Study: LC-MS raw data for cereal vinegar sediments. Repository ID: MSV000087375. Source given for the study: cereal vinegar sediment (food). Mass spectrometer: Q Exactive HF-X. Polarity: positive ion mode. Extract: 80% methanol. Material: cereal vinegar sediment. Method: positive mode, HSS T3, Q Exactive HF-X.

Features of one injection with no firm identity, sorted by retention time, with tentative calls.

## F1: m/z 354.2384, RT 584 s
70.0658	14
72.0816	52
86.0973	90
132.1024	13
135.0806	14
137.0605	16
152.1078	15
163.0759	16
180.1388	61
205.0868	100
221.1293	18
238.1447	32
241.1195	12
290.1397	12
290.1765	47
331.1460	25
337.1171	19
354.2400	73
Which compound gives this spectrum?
Best ion formula, uncertain: C18H32N3O4+. This ion alone may not settle the call.
Peak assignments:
70.0658 C4H8N+
72.0816 C4H10N+
86.0973 C5H12N+
132.1024 C6H14NO2+
135.0806 C9H11O+
137.0605 C8H9O2+
152.1078 C9H14NO+
163.0759 C10H11O2+
180.1388 C11H18NO+
221.1293 C12H17N2O2+
238.1447 C13H20NO3+
241.1195 C11H17N2O4+
290.1765 C17H24NO3+ (CH8N2O lost)
354.2400 C18H32N3O4+ precursor

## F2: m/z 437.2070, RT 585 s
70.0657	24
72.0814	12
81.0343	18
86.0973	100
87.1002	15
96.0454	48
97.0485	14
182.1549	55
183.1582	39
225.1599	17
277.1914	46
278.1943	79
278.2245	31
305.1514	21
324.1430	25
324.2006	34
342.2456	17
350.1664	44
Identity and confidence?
Fragments with one fitting formula: 96.0454 C5H6NO+, 86.0973 C5H12N+, 81.0343 C5H5O+, 72.0814 C4H10N+, 70.0657 C4H8N+.

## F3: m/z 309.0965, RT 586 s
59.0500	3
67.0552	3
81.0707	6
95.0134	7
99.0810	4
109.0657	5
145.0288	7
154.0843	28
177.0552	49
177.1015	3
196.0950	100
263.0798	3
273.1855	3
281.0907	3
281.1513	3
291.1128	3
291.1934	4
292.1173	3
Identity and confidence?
Best ion formula, uncertain: C15H17O7+. The call may need more than this one scan.

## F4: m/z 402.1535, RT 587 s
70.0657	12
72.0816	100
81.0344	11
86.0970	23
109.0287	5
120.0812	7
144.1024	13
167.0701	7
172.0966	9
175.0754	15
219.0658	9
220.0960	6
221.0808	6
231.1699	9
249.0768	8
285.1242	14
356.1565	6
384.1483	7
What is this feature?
Fragments with one fitting formula: 144.1024 C7H14NO2+, 120.0812 C8H10N+, 109.0287 C6H5O2+, 86.0970 C5H12N+, 81.0344 C5H5O+, 72.0816 C4H10N+, 70.0657 C4H8N+.

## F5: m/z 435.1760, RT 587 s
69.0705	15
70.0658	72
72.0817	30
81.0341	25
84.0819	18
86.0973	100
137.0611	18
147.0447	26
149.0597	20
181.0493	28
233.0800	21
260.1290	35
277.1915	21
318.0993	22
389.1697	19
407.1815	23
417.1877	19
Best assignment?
Fragments with one fitting formula: 86.0973 C5H12N+, 81.0341 C5H5O+, 72.0817 C4H10N+, 70.0658 C4H8N+, 69.0705 C5H9+.

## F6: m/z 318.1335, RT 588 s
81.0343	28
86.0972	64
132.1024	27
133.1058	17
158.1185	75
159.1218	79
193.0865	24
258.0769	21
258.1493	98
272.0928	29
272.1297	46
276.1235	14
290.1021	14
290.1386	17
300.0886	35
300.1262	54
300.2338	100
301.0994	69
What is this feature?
Likely formula C17H19NO5 ([M+H]+, ion C17H20NO5+).

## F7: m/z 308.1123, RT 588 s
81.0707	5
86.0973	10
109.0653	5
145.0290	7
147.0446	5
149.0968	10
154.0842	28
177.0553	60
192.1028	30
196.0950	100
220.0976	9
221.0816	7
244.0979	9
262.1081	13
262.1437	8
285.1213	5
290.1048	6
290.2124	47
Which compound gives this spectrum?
Ion formula C15H18NO6+; adduct and structure open.

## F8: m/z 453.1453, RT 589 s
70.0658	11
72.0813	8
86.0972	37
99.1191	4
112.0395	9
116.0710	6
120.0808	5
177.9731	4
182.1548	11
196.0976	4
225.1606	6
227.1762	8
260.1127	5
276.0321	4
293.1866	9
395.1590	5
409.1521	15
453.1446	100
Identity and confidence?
Fragments with one fitting formula: 120.0808 C8H10N+, 116.0710 C5H10NO2+, 112.0395 C5H6NO2+, 86.0972 C5H12N+, 72.0813 C4H10N+, 70.0658 C4H8N+.

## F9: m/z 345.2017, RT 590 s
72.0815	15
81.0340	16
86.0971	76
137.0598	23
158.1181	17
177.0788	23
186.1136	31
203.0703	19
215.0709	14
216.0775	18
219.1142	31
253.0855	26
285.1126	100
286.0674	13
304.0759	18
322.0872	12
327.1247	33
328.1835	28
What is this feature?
Fragments with one fitting formula: 158.1181 C8H16NO2+, 86.0971 C5H12N+, 81.0340 C5H5O+, 72.0815 C4H10N+.

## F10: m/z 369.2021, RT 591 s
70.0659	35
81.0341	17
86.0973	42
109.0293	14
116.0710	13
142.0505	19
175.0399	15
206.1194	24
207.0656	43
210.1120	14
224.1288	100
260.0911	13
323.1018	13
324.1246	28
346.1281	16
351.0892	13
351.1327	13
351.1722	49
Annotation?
Best ion formula, uncertain: C18H29N2O6+. This ion alone may not settle the call.
Peak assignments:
70.0659 C4H8N+
81.0341 C5H5O+
86.0973 C5H12N+
109.0293 C6H5O2+
116.0710 C5H10NO2+
142.0505 C6H8NO3+
175.0399 C10H7O3+
206.1194 C12H16NO2+
207.0656 C11H11O4+
224.1288 C12H18NO3+

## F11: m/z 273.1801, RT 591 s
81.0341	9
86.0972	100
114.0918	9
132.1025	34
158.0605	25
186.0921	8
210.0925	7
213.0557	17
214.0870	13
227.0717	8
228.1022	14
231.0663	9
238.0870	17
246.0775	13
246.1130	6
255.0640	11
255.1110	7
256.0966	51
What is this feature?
Likely formula C13H24N2O4 ([M+H]+, ion C13H25N2O4+).

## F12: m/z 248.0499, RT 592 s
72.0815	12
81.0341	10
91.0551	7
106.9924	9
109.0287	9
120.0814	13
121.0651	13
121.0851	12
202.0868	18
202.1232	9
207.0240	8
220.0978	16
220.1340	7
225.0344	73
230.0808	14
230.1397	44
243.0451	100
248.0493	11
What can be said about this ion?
Reads as calcium adduct ion (CaC7H16N2O3S+).

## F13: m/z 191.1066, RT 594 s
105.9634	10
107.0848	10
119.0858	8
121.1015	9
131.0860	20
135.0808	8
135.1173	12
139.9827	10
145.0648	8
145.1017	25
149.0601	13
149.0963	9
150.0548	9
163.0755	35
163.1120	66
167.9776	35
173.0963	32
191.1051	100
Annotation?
Mass differences fit H2O to 173.0963, CO to 163.1120, C2H4 to 163.0755, CH2O2 to 145.1017. Fragments with one fitting formula: 145.1017 C11H13+, 135.1173 C10H15+, 135.0808 C9H11O+, 131.0860 C10H11+, 121.1015 C9H13+, 119.0858 C9H11+.

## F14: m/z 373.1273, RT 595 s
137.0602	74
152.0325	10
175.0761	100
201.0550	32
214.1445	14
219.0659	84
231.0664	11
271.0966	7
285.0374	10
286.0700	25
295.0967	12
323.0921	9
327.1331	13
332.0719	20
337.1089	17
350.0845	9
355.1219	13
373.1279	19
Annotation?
Best ion formula, uncertain: C20H21O7+.
Peak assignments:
137.0602 C8H9O2+
175.0761 C11H11O2+
201.0550 C12H9O3+
219.0659 C12H11O4+
231.0664 C13H11O4+
295.0967 C18H15O4+ (C2H6O3 lost)
323.0921 C19H15O5+ (CH6O2 lost)
337.1089 C20H17O5+ (2 H2O lost)
373.1279 C20H21O7+ precursor

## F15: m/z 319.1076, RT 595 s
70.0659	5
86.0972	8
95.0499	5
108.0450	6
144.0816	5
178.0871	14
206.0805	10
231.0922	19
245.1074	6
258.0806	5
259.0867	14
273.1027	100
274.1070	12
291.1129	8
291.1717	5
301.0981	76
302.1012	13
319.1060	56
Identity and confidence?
Tentative formulas, best first: C11H19N4O5S+, score 0.08. Mass differences fit H2O to 301.0981, CH2O2 to 273.1027, C2H4O2 to 259.0867. Fragments with one fitting formula: 108.0450 C6H6NO+, 86.0972 C5H12N+, 70.0659 C4H8N+.

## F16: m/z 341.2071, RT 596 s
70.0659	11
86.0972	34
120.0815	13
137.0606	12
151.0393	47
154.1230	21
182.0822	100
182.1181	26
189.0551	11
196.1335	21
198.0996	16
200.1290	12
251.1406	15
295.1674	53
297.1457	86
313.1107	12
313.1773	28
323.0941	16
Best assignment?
Likely formula C17H28N2O5 ([M+H]+, ion C17H29N2O5+).
Peak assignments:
70.0659 C4H8N+
86.0972 C5H12N+
120.0815 C8H10N+
137.0606 C8H9O2+
151.0393 C8H7O3+
154.1230 C9H16NO+
182.0822 C9H12NO3+
182.1181 C10H16NO2+
196.1335 C11H18NO2+
200.1290 C10H18NO3+
251.1406 C13H19N2O3+ (C4H10O2 lost)
295.1674 C15H23N2O4+ (C2H6O lost)
297.1457 C14H21N2O5+ (C3H8 lost)
313.1773 C15H25N2O5+ (C2H4 lost)

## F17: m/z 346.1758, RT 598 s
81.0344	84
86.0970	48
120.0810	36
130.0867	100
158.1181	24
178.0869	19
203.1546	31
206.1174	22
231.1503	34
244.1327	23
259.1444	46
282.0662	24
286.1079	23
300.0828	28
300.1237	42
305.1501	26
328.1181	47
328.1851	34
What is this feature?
Best ion formula, uncertain: C18H24N3O4+.
Peak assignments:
81.0344 C5H5O+
86.0970 C5H12N+
120.0810 C8H10N+
130.0867 C6H12NO2+
158.1181 C8H16NO2+
178.0869 C10H12NO2+
203.1546 C13H19N2+
231.1503 C14H19N2O+
259.1444 C15H19N2O2+ (C3H5NO2 lost)
286.1079 C16H16NO4+ (C2H8N2 lost)
300.1237 C17H18NO4+ (CH6N2 lost)
305.1501 C16H21N2O4+ (C2H3N lost)

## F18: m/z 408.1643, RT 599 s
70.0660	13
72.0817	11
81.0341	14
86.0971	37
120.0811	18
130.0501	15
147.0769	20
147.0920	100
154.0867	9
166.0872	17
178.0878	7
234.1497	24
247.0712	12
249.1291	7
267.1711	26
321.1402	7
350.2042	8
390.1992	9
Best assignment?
Fragments with one fitting formula: 166.0872 C9H12NO2+, 154.0867 C8H12NO2+, 147.0920 C9H11N2+, 147.0769 C5H11N2O3+, 130.0501 C5H8NO3+, 120.0811 C8H10N+, 86.0971 C5H12N+, 81.0341 C5H5O+, 72.0817 C4H10N+, 70.0660 C4H8N+.

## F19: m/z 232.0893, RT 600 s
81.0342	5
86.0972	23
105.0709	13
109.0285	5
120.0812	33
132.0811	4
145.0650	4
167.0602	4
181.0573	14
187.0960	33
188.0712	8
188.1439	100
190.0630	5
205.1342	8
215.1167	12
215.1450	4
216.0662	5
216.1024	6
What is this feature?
Fragments with one fitting formula: 120.0812 C8H10N+, 105.0709 C8H9+.

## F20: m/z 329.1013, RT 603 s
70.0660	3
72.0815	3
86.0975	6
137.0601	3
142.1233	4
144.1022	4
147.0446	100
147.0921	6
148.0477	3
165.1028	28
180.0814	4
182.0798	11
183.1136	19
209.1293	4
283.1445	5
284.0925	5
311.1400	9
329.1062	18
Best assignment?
Fragments with one fitting formula: 165.1028 C9H13N2O+, 147.0921 C9H11N2+, 86.0975 C5H12N+.

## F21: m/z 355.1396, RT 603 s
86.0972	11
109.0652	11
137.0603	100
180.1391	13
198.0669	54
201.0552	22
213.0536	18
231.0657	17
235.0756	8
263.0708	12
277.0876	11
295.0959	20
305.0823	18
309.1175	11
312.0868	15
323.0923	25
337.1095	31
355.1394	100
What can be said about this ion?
Fragments with one fitting formula: 109.0652 C7H9O+, 86.0972 C5H12N+.

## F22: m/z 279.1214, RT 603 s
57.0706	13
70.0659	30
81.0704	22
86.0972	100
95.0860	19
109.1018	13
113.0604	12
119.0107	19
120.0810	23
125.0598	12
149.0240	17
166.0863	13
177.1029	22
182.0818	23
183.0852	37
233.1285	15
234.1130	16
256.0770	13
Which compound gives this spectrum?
Best ion formula, uncertain: C14H16N4NaO+.
Peak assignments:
57.0706 C4H9+
70.0659 C4H8N+
81.0704 C6H9+
86.0972 C5H12N+
95.0860 C7H11+
109.1018 C8H13+
120.0810 C8H10N+
125.0598 C5H7N3O+•
166.0863 C7H10N4O+•
177.1029 C10H13N2O+
182.0818 C10H11N2Na+•

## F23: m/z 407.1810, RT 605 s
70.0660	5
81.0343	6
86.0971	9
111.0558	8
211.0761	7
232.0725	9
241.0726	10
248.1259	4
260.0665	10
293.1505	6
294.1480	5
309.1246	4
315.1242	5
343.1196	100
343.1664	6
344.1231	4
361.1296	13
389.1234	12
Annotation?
Tentative formulas, best first: C20H27N2O7+, score 0.39. Fragments with one fitting formula: 111.0558 C5H7N2O+, 86.0971 C5H12N+, 81.0343 C5H5O+, 70.0660 C4H8N+.

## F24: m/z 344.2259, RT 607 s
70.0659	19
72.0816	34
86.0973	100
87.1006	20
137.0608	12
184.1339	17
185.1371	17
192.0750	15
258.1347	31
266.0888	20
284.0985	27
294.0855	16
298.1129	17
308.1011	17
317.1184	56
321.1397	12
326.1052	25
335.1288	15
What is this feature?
Best ion formula, uncertain: C17H31N2O5+. What was isolated is the M+1 isotope of that ion.

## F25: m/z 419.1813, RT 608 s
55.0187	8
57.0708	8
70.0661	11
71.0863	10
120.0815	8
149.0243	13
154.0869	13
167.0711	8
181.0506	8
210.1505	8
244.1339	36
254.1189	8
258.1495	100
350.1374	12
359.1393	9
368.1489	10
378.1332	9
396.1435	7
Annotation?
Best ion formula, uncertain: C21H27N2O7+.
Peak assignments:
55.0187 C3H3O+
57.0708 C4H9+
70.0661 C4H8N+
71.0863 C5H11+
120.0815 C8H10N+
149.0243 C8H5O3+
154.0869 C8H12NO2+
167.0711 C9H11O3+
181.0506 C9H9O4+
210.1505 C12H20NO2+
244.1339 C15H18NO2+
254.1189 C16H16NO2+
258.1495 C16H20NO2+
350.1374 C18H22O7+•
